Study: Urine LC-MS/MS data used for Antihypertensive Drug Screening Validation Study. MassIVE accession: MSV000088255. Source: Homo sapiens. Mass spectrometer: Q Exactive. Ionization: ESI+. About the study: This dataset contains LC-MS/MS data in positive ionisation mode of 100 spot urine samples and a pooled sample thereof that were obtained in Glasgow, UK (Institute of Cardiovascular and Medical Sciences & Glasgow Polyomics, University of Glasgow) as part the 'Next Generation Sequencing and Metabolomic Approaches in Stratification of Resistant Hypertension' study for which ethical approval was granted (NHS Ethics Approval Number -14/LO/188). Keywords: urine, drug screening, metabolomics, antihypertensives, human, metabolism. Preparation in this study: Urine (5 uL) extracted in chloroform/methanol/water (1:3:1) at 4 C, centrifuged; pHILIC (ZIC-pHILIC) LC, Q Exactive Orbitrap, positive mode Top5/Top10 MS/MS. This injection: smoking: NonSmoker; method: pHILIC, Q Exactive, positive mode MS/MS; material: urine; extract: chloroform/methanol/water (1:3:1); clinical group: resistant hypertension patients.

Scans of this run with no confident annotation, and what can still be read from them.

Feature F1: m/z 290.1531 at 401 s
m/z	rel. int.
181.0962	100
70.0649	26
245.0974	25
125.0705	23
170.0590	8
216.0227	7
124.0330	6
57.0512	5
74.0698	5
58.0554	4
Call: Low-mass fragments fit 125.0705 C6H9N2O+, 70.0649 C4H8N+. Commonly read as 70.0649 (proline immonium), though other structures fit.

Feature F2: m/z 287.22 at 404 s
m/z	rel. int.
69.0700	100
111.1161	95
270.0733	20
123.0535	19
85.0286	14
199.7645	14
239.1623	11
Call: Low-mass fragments fit 85.0286 C4H5O2+, 69.0700 C5H9+.

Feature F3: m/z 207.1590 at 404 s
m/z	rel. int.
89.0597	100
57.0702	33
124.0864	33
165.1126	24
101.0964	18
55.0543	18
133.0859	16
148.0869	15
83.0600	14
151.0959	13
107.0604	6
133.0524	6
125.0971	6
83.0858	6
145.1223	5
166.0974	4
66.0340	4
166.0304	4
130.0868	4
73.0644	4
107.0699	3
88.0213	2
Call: Low-mass fragments fit 148.0869 C8H10N3+, 133.0859 C6H13O3+, 124.0864 C6H10N3+, 107.0604 C6H7N2+, 101.0964 C6H13O+, 89.0597 C4H9O2+, 83.0600 C4H7N2+, 57.0702 C4H9+. Commonly read as 133.0859 (polyethylene glycol unit), 89.0597 (polyethylene glycol unit), though other structures fit.

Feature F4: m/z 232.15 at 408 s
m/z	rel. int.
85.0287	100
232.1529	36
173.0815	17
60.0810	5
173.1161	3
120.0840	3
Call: Low-mass fragments fit 60.0810 C3H10N+.

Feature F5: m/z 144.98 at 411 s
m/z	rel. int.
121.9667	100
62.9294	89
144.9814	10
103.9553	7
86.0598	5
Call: Reads as inorganic or metal-containing ion.

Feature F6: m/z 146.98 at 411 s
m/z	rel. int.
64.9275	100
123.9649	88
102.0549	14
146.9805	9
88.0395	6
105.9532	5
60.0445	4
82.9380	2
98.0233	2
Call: Reads as inorganic or metal-containing ion. This scan alone may not settle the call.

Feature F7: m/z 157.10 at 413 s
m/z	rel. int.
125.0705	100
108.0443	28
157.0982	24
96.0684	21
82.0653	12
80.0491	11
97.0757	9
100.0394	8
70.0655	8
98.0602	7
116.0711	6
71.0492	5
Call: No annotation.

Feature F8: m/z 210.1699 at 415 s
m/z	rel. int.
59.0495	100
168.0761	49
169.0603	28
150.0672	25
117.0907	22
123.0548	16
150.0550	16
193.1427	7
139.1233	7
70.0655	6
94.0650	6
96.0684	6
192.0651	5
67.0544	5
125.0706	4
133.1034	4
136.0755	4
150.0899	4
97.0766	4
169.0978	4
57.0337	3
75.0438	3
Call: Low-mass fragments fit 139.1233 C8H15N2+.

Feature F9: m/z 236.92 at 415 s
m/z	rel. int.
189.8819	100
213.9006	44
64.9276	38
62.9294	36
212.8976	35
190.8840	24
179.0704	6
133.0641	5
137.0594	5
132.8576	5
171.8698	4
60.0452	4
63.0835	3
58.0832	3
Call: Reads as inorganic or metal-containing ion.

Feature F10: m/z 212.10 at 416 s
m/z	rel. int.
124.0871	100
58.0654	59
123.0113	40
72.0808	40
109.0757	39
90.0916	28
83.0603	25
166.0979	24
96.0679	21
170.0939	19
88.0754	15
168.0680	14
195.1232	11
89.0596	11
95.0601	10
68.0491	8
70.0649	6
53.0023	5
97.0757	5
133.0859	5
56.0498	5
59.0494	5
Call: Low-mass fragments fit 97.0757 C5H9N2+, 90.0916 C4H12NO+, 89.0596 C4H9O2+, 88.0754 C4H10NO+, 83.0603 C4H7N2+, 72.0808 C4H10N+, 70.0649 C4H8N+, 68.0491 C4H6N+, 58.0654 C3H8N+.

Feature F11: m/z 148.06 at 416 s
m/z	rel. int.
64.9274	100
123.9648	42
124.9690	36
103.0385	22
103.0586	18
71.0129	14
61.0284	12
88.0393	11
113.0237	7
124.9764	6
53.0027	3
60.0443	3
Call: Low-mass fragments fit 103.0385 C4H7O3+, 88.0393 C3H6NO2+, 71.0129 C3H3O2+, 61.0284 C2H5O2+.

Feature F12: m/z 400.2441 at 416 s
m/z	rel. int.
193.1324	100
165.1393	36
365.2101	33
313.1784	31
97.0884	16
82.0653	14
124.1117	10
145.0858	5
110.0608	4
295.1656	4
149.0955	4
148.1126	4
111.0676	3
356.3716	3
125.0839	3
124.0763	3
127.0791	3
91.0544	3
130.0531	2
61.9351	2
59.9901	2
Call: Low-mass fragments fit 124.1117 C8H14N+, 82.0653 C5H8N+.

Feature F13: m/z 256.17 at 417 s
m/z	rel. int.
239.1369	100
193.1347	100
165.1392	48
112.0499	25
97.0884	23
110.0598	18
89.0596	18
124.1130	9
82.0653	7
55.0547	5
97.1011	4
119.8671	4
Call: Low-mass fragments fit 110.0598 C6H8NO+, 82.0653 C5H8N+, 55.0547 C4H7+.

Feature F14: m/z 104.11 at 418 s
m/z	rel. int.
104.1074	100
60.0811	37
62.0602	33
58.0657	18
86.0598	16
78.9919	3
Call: Not annotated.

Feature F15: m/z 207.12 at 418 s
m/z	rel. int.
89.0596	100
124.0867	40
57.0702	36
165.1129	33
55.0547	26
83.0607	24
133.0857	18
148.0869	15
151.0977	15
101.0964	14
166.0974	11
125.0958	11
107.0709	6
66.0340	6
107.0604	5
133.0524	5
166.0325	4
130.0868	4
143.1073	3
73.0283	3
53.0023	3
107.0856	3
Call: Low-mass fragments fit 133.0857 C6H13O3+, 124.0867 C6H10N3+, 83.0607 C4H7N2+, 66.0340 C4H4N+, 57.0702 C4H9+. Commonly read as 133.0857 (polyethylene glycol unit), though other structures fit.

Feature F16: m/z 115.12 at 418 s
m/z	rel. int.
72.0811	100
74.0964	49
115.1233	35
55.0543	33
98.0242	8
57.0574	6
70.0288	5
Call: Not annotated.

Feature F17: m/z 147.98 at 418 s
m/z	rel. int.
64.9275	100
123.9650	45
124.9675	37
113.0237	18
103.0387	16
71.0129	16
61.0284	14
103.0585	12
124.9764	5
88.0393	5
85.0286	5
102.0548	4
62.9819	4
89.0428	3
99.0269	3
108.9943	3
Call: Reads as inorganic or metal-containing ion.

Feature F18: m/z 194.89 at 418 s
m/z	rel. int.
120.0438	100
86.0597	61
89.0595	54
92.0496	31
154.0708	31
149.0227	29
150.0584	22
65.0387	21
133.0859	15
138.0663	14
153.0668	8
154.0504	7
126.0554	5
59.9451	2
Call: No confident match or formula.

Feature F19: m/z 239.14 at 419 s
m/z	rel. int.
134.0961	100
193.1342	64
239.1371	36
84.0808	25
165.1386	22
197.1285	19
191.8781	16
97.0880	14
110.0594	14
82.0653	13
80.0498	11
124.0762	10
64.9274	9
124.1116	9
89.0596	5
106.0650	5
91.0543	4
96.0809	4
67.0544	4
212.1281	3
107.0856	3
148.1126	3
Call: Low-mass fragments fit 165.1386 C10H17N2+, 134.0961 C9H12N+, 124.1116 C8H14N+, 84.0808 C5H10N+, 82.0653 C5H8N+, 80.0498 C5H6N+. Commonly read as 84.0808 (lysine or pipecolate immonium), though other structures fit.

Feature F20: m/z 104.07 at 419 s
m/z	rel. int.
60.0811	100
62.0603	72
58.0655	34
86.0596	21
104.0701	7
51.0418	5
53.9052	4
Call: Low-mass fragments fit 86.0596 C4H8NO+, 62.0603 C2H8NO+, 60.0811 C3H10N+, 58.0655 C3H8N+.

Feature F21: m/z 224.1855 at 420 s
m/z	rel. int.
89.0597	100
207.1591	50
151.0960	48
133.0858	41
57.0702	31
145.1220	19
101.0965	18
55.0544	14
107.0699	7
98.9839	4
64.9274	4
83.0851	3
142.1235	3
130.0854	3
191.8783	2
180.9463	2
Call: Low-mass fragments fit 107.0699 C4H11O3+.

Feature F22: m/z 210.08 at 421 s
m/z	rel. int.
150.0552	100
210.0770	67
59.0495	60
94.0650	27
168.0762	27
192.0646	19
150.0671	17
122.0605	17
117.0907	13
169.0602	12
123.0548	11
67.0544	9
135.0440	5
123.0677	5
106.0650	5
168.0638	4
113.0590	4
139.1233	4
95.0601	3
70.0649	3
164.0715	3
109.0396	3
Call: Low-mass fragments fit 117.0907 C6H13O2+, 94.0650 C6H8N+, 67.0544 C5H7+, 59.0495 C3H7O+.
